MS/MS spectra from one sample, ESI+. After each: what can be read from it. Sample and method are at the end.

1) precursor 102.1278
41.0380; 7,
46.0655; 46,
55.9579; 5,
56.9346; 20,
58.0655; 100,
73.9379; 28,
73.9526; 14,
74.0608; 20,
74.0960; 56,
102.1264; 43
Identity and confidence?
Ion formula probably C6H16N+. The call may need more than this one scan. Estimated probability 0.71.
Ranked candidates for C6H15N [M+H]+: 38% Triethylamine, CCN(CC)CC | 62% none of these
Peak formulas, by exact mass: m/z 41.0380 C3H5+ | m/z 46.0655 C2H8N+ | m/z 58.0655 C3H8N+ | m/z 74.0960 C4H12N+ | m/z 102.1264 C6H16N+ precursor

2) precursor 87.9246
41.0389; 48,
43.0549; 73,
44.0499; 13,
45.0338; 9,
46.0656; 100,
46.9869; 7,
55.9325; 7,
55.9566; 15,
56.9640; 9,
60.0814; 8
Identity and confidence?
No annotation.

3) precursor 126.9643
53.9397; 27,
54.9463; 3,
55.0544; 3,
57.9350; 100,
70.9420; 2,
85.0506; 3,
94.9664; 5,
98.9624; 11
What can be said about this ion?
Reads as inorganic or metal-containing ion. Estimated probability 0.80.

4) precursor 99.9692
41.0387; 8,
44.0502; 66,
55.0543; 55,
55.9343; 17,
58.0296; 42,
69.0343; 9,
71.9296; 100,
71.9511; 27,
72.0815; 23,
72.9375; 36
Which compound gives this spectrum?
Unassigned.

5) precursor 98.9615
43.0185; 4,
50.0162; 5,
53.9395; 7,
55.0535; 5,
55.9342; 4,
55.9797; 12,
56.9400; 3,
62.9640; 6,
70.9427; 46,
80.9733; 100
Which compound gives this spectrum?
Reads as inorganic or metal-containing ion. Estimated probability 0.80.

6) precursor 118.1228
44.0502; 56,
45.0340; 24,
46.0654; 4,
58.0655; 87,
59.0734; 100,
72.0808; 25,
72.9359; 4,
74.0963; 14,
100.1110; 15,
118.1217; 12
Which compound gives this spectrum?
Likely N,N-Diethylethanolamine, CCN(CC)CCO (C6H15NO, [M+H]+). Estimated probability 0.80.
Ranked candidates for C6H15NO [M+H]+: 80% N,N-Diethylethanolamine, CCN(CC)CCO | 20% none of these
Peak formulas, by exact mass: m/z 44.0502 C2H6N+ | m/z 45.0340 C2H5O+ | m/z 58.0655 C3H8N+ | m/z 72.0808 C4H10N+ | m/z 74.0963 C4H12N+ | m/z 100.1110 C6H14N+ | m/z 118.1217 C6H16NO+ precursor

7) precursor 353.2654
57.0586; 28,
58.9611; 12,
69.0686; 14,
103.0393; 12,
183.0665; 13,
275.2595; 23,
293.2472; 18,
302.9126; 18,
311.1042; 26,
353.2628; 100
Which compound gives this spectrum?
Low-mass fragments fit 103.0393 C4H7O3+.

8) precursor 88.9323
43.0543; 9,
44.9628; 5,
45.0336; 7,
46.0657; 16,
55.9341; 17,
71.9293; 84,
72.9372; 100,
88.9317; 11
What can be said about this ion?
Reads as inorganic or metal-containing ion. Estimated probability 0.80.

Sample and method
Species: Homo sapiens
Instrument: 6545 Q-TOF LC/MS
Study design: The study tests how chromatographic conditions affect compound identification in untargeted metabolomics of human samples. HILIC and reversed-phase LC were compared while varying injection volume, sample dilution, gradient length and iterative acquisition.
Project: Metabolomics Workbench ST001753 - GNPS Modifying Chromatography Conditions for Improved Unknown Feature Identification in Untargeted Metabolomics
Tags: GNPS
